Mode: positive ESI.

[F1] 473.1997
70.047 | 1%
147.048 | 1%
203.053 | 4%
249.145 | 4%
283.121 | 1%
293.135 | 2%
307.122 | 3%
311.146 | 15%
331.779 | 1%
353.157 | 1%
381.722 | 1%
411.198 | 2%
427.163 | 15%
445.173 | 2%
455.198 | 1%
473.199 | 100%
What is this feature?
Mass differences fit C6H10O5 to 311.146, C6H12O6 to 293.135. No formula scored well. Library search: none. It comes off at 4.4 min.

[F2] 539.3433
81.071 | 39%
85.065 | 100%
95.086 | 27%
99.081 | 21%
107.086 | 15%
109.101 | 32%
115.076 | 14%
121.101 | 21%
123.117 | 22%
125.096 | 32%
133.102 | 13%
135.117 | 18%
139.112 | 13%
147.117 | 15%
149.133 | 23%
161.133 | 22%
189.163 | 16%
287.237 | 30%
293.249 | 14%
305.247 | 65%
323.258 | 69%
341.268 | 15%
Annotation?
Low-mass fragments fit 161.133 C12H17+, 149.133 C11H17+, 147.117 C11H15+, 139.112 C9H15O+, 135.117 C10H15+, 133.102 C10H13+, 123.117 C9H15+, 121.101 C9H13+, 115.076 C6H11O2+, 109.101 C8H13+, 107.086 C8H11+, 99.081 C6H11O+, 95.086 C7H11+, 85.065 C5H9O+, 81.071 C6H9+. Tentative formulas, best first: C27H47N4O7+ (score 0.11, explains 100%). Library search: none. It comes off at 4.4 min.

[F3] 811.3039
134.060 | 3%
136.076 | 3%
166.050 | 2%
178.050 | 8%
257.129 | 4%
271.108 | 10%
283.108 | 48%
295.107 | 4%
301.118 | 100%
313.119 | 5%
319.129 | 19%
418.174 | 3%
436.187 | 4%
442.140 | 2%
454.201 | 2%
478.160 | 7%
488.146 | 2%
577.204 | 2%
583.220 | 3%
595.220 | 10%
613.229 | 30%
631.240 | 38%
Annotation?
Ion formula probably C39H47N4O15+. It comes off at 4.4 min.
Assigned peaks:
  178.050 C9H8NO3+
  271.108 C15H15N2O3+
  283.108 C16H15N2O3+
  301.118 C16H17N2O4+
  313.119 C17H17N2O4+
  319.129 C16H19N2O5+
  478.160 C25H24N3O7+
  595.220 C32H35O11+

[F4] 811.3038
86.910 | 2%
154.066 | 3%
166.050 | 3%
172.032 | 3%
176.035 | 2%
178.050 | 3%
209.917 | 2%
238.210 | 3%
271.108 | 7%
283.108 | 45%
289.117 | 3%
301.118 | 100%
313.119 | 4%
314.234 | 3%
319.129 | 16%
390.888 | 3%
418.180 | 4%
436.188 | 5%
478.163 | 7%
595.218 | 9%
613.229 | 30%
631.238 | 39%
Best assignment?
Ion formula probably C39H47N4O15+. It comes off at 4.4 min.
Assigned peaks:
  271.108 C15H15N2O3+
  283.108 C16H15N2O3+
  301.118 C16H17N2O4+
  313.119 C17H17N2O4+
  319.129 C16H19N2O5+
  418.180 C29H24NO2+
  436.188 C24H26N3O5+
  595.218 C32H35O11+

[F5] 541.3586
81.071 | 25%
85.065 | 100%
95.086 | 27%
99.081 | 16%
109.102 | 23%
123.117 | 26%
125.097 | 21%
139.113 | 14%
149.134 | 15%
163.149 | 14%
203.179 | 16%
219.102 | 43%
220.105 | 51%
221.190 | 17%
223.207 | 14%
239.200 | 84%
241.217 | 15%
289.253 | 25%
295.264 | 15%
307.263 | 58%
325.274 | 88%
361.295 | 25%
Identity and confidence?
Ion formula probably C26H53O11+. It comes off at 4.4 min.
Assigned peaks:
  81.071 C6H9+
  85.065 C5H9O+
  95.086 C7H11+
  99.081 C6H11O+
  109.102 C8H13+
  123.117 C9H15+
  125.097 C8H13O+
  139.113 C9H15O+
  163.149 C12H19+
  203.179 C15H23+
  219.102 C13H15O3+
  221.190 C15H25O+
  223.207 C15H27O+
  239.200 C15H27O2+
  241.217 C15H29O2+
  289.253 C20H33O+
  295.264 C19H35O2+
  361.295 C20H41O5+

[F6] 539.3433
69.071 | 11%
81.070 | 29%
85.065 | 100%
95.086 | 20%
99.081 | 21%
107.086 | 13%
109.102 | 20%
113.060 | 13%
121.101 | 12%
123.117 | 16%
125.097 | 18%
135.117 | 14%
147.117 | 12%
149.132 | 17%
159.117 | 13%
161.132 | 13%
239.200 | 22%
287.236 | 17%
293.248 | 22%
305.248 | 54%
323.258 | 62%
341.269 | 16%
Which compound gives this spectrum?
Low-mass fragments fit 161.132 C12H17+, 159.117 C12H15+, 149.132 C11H17+, 147.117 C11H15+, 135.117 C10H15+, 125.097 C8H13O+, 123.117 C9H15+, 121.101 C9H13+, 113.060 C6H9O2+, 109.102 C8H13+, 107.086 C8H11+, 99.081 C6H11O+, 95.086 C7H11+, 85.065 C5H9O+, 81.070 C6H9+, 69.071 C5H9+. Tentative formulas, best first: C27H47N4O7+ (score 0.14, explains 100%). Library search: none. It comes off at 4.5 min.

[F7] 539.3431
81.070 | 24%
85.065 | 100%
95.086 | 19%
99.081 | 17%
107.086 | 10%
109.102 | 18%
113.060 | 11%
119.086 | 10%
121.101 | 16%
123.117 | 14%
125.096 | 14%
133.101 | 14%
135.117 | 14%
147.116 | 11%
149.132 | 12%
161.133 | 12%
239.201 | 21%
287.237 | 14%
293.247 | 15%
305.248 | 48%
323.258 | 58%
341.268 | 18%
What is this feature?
Ion formula probably C26H51O11+. This ion alone may not settle the call. It comes off at 4.5 min.
Assigned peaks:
  81.070 C6H9+
  85.065 C5H9O+
  95.086 C7H11+
  99.081 C6H11O+
  107.086 C8H11+
  109.102 C8H13+
  113.060 C6H9O2+
  119.086 C9H11+
  121.101 C9H13+
  123.117 C9H15+
  125.096 C8H13O+
  133.101 C10H13+
  135.117 C10H15+
  147.116 C11H15+
  149.132 C11H17+
  161.133 C12H17+
  239.201 C15H27O2+
  287.237 C20H31O+
  293.247 C19H33O2+
  341.268 C20H37O4+

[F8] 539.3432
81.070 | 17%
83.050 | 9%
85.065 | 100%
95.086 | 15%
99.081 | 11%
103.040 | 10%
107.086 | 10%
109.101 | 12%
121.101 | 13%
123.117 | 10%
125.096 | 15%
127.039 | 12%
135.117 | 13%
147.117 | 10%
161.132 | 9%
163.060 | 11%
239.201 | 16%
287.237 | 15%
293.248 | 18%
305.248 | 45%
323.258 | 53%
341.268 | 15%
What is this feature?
Low-mass fragments fit 161.132 C12H17+, 147.117 C11H15+, 135.117 C10H15+, 127.039 C6H7O3+, 125.096 C8H13O+, 123.117 C9H15+, 121.101 C9H13+, 109.101 C8H13+, 107.086 C8H11+, 103.040 C4H7O3+, 99.081 C6H11O+, 95.086 C7H11+, 85.065 C5H9O+, 83.050 C5H7O+, 81.070 C6H9+. Tentative formulas, best first: C27H47N4O7+ (score 0.13, explains 100%). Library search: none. It comes off at 4.5 min.

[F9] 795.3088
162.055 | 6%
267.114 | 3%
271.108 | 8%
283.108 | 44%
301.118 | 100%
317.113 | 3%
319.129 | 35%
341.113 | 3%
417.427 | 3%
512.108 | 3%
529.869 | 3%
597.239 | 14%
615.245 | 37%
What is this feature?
Ion formula probably C38H51O18+. This ion alone may not settle the call. Much of the strong signal is not assigned to this ion. It comes off at 4.5 min.

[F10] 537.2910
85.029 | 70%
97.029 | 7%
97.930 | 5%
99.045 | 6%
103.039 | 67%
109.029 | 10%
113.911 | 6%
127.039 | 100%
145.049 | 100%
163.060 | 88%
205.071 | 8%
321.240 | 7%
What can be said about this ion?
Ion C25H45O12+, likely [M+H]+ of C25H44O12; structure open. It comes off at 4.5 min.
Assigned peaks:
  85.029 C4H5O2+
  97.029 C5H5O2+
  99.045 C5H7O2+
  103.039 C4H7O3+
  109.029 C6H5O2+
  127.039 C6H7O3+
  145.049 C6H9O4+
  163.060 C6H11O5+
  205.071 C8H13O6+

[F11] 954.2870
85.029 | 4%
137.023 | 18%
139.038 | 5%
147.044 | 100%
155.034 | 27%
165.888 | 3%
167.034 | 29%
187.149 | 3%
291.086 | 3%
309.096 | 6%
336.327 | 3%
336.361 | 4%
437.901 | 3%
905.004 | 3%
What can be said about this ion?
Ion C42H52NO24+, likely [M+NH4]+ of C42H48O24; structure open. It comes off at 4.5 min.
Assigned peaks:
  137.023 C7H5O3+
  139.038 C7H7O3+
  147.044 C9H7O2+
  155.034 C7H7O4+
  167.034 C8H7O4+
  309.096 C15H17O7+

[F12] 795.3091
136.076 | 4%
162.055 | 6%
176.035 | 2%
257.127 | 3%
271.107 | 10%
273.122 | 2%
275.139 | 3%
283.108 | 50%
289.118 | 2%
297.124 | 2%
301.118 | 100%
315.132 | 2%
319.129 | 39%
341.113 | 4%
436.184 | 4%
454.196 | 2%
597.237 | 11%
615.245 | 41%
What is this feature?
Ion formula probably C38H51O18+. This ion alone may not settle the call. Much of the strong signal is not assigned to this ion. It comes off at 4.5 min.

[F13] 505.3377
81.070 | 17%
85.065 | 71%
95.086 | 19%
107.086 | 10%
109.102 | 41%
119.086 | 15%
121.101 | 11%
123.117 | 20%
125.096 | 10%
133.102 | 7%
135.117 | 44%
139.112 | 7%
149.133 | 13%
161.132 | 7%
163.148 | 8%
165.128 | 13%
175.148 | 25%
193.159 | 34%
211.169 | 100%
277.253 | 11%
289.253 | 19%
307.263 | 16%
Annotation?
Tentative formulas, best first: C26H49O9+ (score 0.78, explains 95%). Top candidate: [M+H]+ of C26H48O9. If C26H49O9+: fragments: 307.263 C20H35O2+, 277.253 C19H33O+, 211.169 C13H23O2+, 193.159 C13H21O+, 175.148 C13H19+, 165.128 C11H17O+, 163.148 C12H19+, 161.132 C12H17+, 149.133 C11H17+, 139.112 C9H15O+, 135.117 C10H15+, 133.102 C10H13+, 125.096 C8H13O+, 123.117 C9H15+, 121.101 C9H13+, 119.086 C9H11+, 109.102 C8H13+, 107.086 C8H11+, 95.086 C7H11+, 85.065 C5H9O+, 81.070 C6H9+. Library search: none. It comes off at 4.6 min.

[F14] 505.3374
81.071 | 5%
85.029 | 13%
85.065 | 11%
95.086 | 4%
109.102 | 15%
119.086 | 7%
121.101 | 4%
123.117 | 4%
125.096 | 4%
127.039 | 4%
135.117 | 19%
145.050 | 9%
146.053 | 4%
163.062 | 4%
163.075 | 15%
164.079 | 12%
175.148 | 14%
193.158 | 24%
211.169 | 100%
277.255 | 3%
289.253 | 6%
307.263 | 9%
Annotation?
Tentative formulas, best first: C26H49O9+ (score 0.72, explains 88%). Top candidate: [M+H]+ of C26H48O9. If C26H49O9+: main product ions: 307.263 C20H35O2+, 211.169 C13H23O2+, 193.158 C13H21O+, 175.148 C13H19+, 163.075 C10H11O2+, 145.050 C6H9O4+, 135.117 C10H15+, 127.039 C6H7O3+, 121.101 C9H13+, 119.086 C9H11+, 109.102 C8H13+, 95.086 C7H11+, 85.065 C5H9O+, 85.029 C4H5O2+, 81.071 C6H9+. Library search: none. It comes off at 4.6 min.

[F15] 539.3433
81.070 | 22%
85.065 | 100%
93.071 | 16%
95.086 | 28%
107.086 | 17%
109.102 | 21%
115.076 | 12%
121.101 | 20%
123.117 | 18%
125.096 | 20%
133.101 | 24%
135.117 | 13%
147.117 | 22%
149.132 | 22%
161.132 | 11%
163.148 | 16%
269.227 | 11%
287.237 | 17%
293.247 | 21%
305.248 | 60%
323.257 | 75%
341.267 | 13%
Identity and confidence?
Ion formula probably C26H51O11+. This ion alone may not settle the call. It comes off at 4.6 min.
Assigned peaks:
  81.070 C6H9+
  85.065 C5H9O+
  93.071 C7H9+
  95.086 C7H11+
  107.086 C8H11+
  109.102 C8H13+
  115.076 C6H11O2+
  121.101 C9H13+
  123.117 C9H15+
  125.096 C8H13O+
  133.101 C10H13+
  135.117 C10H15+
  147.117 C11H15+
  149.132 C11H17+
  161.132 C12H17+
  163.148 C12H19+
  269.227 C20H29+
  287.237 C20H31O+
  293.247 C19H33O2+
  341.267 C20H37O4+

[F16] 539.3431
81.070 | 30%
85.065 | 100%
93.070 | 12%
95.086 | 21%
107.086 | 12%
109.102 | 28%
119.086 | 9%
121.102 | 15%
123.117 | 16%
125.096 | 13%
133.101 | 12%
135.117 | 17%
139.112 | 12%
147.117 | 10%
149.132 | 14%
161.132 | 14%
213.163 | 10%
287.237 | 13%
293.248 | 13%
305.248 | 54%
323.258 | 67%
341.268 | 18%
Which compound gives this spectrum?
Ion formula probably C26H51O11+. This ion alone may not settle the call. It comes off at 4.6 min.
Assigned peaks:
  81.070 C6H9+
  85.065 C5H9O+
  93.070 C7H9+
  95.086 C7H11+
  107.086 C8H11+
  109.102 C8H13+
  119.086 C9H11+
  121.102 C9H13+
  123.117 C9H15+
  125.096 C8H13O+
  133.101 C10H13+
  135.117 C10H15+
  139.112 C9H15O+
  147.117 C11H15+
  149.132 C11H17+
  161.132 C12H17+
  213.163 C16H21+
  287.237 C20H31O+
  293.248 C19H33O2+
  341.268 C20H37O4+

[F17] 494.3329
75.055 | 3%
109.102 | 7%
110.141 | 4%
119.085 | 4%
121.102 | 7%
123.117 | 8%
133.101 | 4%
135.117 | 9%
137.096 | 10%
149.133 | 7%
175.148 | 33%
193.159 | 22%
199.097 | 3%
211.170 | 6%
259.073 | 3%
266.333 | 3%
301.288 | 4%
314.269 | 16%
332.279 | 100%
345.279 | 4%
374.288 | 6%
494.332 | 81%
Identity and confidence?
Ion C24H48NO9+, likely [M+H]+ of C24H47NO9; structure open. Likely class: Fatty Acyls. A better scan would help confirm this. It comes off at 4.7 min.
Assigned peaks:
  109.102 C8H13+
  121.102 C9H13+
  123.117 C9H15+
  133.101 C10H13+
  135.117 C10H15+
  137.096 C9H13O+
  149.133 C11H17+
  175.148 C13H19+
  193.159 C13H21O+
  211.170 C13H23O2+
  301.288 C22H37+
  314.269 C18H36NO3+
  332.279 C18H38NO4+
  494.332 precursor

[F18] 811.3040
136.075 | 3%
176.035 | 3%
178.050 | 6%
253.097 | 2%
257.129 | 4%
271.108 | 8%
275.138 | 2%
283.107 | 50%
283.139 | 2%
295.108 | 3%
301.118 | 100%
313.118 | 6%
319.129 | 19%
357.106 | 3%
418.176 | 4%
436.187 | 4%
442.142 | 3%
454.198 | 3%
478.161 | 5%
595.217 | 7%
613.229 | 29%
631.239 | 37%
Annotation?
Ion formula probably C39H47N4O15+. It comes off at 4.7 min.
Assigned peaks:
  178.050 C9H8NO3+
  271.108 C15H15N2O3+
  283.107 C16H15N2O3+
  301.118 C16H17N2O4+
  313.118 C17H17N2O4+
  319.129 C16H19N2O5+
  436.187 C24H26N3O5+
  478.161 C25H24N3O7+

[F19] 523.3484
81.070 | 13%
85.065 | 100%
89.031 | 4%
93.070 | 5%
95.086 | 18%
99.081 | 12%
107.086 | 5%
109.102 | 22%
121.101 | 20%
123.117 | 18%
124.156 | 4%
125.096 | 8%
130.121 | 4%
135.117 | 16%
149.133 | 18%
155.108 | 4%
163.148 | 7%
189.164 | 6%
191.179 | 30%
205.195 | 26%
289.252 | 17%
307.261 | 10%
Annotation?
Low-mass fragments fit 163.148 C12H19+, 149.133 C11H17+, 135.117 C10H15+, 123.117 C9H15+, 121.101 C9H13+, 109.102 C8H13+, 99.081 C6H11O+, 95.086 C7H11+, 93.070 C7H9+, 85.065 C5H9O+, 81.070 C6H9+. Tentative formulas, best first: C27H47N4O6+ (score 0.16, explains 97%). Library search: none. It comes off at 4.7 min.

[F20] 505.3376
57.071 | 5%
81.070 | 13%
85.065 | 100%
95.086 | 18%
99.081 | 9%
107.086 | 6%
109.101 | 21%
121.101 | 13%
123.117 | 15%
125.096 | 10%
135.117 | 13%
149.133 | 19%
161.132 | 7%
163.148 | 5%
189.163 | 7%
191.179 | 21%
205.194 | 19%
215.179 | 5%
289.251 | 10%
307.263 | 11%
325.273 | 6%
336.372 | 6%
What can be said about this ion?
Tentative formulas, best first: C26H49O9+ (score 0.77, explains 92%). Top candidate: [M+H]+ of C26H48O9. If C26H49O9+: peaks explained: 325.273 C20H37O3+, 307.263 C20H35O2+, 215.179 C16H23+, 205.194 C15H25+, 191.179 C14H23+, 189.163 C14H21+, 163.148 C12H19+, 161.132 C12H17+, 149.133 C11H17+, 135.117 C10H15+, 125.096 C8H13O+, 123.117 C9H15+, 121.101 C9H13+, 109.101 C8H13+, 107.086 C8H11+, 99.081 C6H11O+, 95.086 C7H11+, 85.065 C5H9O+, 81.070 C6H9+, 57.071 C4H9+. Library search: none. It comes off at 4.7 min.

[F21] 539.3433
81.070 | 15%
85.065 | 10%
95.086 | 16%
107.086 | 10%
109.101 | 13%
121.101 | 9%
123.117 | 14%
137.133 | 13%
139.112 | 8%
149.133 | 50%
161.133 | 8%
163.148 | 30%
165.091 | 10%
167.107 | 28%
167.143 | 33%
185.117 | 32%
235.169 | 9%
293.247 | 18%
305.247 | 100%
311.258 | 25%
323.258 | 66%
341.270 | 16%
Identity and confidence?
Low-mass fragments fit 163.148 C12H19+, 161.133 C12H17+, 149.133 C11H17+, 139.112 C9H15O+, 137.133 C10H17+, 123.117 C9H15+, 121.101 C9H13+, 109.101 C8H13+, 107.086 C8H11+, 95.086 C7H11+, 85.065 C5H9O+, 81.070 C6H9+. Tentative formulas, best first: C27H47N4O7+ (score 0.16, explains 100%). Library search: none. It comes off at 4.8 min.

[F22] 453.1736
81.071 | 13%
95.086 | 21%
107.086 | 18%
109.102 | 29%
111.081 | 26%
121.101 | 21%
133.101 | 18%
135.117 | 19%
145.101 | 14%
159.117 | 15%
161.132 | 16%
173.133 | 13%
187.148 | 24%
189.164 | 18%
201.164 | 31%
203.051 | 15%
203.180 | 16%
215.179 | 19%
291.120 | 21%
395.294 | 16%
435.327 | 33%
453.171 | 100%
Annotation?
Ion C20H30NaO10+, likely [M+Na]+ of C20H30O10; structure open. A better scan would help confirm this. It comes off at 4.8 min.
Assigned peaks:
  81.071 C6H9+
  95.086 C7H11+
  107.086 C8H11+
  109.102 C8H13+
  111.081 C7H11O+
  121.101 C9H13+
  133.101 C10H13+
  135.117 C10H15+
  145.101 C11H13+
  159.117 C12H15+
  161.132 C12H17+
  173.133 C13H17+
  187.148 C14H19+
  189.164 C14H21+
  201.164 C15H21+
  203.180 C15H23+
  215.179 C16H23+
  291.120 C14H20NaO5+
  453.171 precursor

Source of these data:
Organism or sample type: Drimia
MS platform: Orbitrap Fusion
Sample: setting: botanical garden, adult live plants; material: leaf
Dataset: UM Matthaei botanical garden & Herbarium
